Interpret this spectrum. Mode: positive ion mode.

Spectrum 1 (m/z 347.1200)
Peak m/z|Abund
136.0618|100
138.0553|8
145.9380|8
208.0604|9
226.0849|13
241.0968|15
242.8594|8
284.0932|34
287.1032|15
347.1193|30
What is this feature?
Small ions: 138.0553 C7H8NO2+, 136.0618 C5H6N5+. Often a marker: 136.0618 (protonated adenine); isomers are possible. Retention 2.5 min.

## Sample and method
Organism or sample type: Mus musculus
MS platform: Q Exactive
Preparation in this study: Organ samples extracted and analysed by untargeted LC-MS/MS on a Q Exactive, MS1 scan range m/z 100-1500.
Sample: sex: female; material: heart
Dataset: ABX 3D Mouse Plates 22-28
Accession: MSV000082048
